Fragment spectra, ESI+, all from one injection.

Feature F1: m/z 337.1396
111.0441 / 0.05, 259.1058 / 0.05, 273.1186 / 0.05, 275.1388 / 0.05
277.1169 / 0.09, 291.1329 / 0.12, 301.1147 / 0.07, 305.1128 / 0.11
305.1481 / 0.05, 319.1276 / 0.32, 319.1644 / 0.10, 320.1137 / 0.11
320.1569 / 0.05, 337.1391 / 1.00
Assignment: Fragments: 320.1137 C16H18NO6+, 305.1128 C15H17N2O5+. The ion is C16H21N2O6+. Observed at 2.7 min.

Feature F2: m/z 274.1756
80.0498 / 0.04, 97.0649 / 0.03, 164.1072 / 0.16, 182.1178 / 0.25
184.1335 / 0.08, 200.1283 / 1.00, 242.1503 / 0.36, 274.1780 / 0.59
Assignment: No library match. Ranked ion formulas (unconfirmed): C12H24N3O4+ (score 0.15, explains 95%). Precursor loses CH4O to 242.1503. Observed at 2.9 min.

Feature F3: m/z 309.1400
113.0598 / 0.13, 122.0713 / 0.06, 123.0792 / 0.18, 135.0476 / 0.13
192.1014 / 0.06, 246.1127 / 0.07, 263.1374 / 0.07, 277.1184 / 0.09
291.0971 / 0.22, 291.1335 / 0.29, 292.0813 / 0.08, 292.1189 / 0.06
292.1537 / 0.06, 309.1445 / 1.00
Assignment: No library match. Formula: undetermined. Observed at 3.0 min.

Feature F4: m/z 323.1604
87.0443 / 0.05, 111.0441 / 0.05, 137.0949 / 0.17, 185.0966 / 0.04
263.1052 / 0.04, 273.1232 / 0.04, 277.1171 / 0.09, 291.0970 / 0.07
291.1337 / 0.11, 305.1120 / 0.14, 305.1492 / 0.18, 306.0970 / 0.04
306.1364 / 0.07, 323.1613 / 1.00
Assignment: Best ion formula, uncertain: C16H23N2O5+. A better scan would help confirm this. Observed at 3.0 min.

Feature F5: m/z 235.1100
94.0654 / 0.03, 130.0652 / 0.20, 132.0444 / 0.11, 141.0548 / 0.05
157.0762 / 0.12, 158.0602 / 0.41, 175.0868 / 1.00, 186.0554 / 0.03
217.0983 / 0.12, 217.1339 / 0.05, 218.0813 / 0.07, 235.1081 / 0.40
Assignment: Main product ions: 175.0868 C10H11N2O+, 158.0602 C10H8NO+, 130.0652 C9H8N+. Ion C12H15N2O3+, likely [M+H]+ of C12H14N2O3; structure open. Observed at 3.0 min.

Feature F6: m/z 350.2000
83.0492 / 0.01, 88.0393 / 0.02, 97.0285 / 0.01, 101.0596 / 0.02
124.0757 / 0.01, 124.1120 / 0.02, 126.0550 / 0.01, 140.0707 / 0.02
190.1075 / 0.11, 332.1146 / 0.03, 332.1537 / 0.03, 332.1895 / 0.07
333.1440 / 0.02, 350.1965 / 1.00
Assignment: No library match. Ranked ion formulas (unconfirmed): C16H32NO5S+ (score 0.29, explains 64%). Precursor loses H2O to 332.1895. Small ions: 140.0707 C7H10NO2+, 101.0596 C5H9O2+, 88.0393 C3H6NO2+. Observed at 3.0 min.

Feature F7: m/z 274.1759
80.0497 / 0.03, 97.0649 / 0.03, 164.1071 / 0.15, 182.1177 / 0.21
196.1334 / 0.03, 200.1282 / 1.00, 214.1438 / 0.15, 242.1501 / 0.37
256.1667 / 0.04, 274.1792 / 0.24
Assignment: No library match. Ranked ion formulas (unconfirmed): C12H24N3O4+ (score 0.88, explains 92%). Top candidate: [M+H]+ of C12H23N3O4. If C12H24N3O4+: peaks explained: 242.1501 C11H20N3O3+, 200.1282 C10H18NO3+. Precursor loses CH4O to 242.1501. Observed at 3.0 min.

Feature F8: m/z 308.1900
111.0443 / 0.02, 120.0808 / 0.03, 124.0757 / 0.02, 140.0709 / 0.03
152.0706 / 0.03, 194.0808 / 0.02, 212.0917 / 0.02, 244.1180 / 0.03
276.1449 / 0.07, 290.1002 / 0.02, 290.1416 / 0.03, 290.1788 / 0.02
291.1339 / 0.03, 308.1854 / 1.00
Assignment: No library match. Formula: undetermined. Precursor loses H2O to 290.1788. Small ions: 120.0808 C8H10N+. Observed at 3.0 min.

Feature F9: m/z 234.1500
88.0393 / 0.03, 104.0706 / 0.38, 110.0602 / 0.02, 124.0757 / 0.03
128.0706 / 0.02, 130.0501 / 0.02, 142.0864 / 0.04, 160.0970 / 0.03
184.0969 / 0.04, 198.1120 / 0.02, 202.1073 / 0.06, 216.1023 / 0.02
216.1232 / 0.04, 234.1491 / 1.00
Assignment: Assigned ions: 142.0864 C7H12NO2+, 104.0706 C4H10NO2+. Best ion formula, uncertain: C14H20NO2+. Observed at 3.1 min.

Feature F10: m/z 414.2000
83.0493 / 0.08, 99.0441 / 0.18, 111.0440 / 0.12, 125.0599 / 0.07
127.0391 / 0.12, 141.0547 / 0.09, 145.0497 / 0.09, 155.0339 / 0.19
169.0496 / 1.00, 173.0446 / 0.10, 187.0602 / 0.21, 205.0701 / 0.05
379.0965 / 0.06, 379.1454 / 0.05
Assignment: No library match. Formula: undetermined. Small ions: 169.0496 C8H9O4+, 155.0339 C7H7O4+, 99.0441 C5H7O2+. Observed at 3.1 min.

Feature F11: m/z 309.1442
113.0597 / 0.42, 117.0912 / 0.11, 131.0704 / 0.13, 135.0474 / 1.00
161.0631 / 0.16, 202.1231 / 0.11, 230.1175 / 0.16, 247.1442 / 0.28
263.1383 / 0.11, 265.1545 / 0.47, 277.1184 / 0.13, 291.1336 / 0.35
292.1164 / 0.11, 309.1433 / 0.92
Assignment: The ion is C15H21N2O5+. A better scan would help confirm this. Observed at 3.2 min.

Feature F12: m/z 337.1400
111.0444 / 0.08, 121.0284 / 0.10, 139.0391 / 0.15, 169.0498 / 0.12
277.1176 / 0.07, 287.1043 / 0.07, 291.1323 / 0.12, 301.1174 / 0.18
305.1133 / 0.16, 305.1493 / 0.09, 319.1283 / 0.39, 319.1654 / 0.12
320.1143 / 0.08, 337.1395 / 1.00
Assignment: Assigned ions: 319.1283 C16H19N2O5+, 305.1133 C15H17N2O5+. Best ion formula, uncertain: C16H21N2O6+. Observed at 3.2 min.

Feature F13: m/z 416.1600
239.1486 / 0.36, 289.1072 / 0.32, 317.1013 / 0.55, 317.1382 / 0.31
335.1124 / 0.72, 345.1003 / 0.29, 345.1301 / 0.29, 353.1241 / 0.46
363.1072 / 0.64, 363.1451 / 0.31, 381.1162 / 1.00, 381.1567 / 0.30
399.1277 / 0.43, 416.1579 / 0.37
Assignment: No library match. Formula: undetermined. Observed at 3.2 min.

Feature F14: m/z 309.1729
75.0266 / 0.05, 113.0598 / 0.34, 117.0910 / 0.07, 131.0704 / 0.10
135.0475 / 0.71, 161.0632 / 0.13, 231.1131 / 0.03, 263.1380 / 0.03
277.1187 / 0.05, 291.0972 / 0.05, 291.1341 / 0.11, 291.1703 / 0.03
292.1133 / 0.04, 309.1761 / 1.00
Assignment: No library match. Ranked ion formulas (unconfirmed): C14H29O5S+ (score 0.56, explains 53%). Top candidate: [M+H]+ of C14H28O5S. Small ions: 131.0704 C6H11O3+, 117.0910 C6H13O2+. Observed at 3.2 min.

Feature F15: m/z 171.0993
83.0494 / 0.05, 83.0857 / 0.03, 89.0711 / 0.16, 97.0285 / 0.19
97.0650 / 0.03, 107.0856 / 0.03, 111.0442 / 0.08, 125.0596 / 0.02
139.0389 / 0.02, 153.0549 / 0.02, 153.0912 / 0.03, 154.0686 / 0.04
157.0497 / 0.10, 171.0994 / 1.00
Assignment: The ion is C7H16NaO3+. Another ion of the same compound would help confirm this. Observed at 3.2 min.

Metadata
Source given for the study: environmental samples
MS platform: Q Exactive
Study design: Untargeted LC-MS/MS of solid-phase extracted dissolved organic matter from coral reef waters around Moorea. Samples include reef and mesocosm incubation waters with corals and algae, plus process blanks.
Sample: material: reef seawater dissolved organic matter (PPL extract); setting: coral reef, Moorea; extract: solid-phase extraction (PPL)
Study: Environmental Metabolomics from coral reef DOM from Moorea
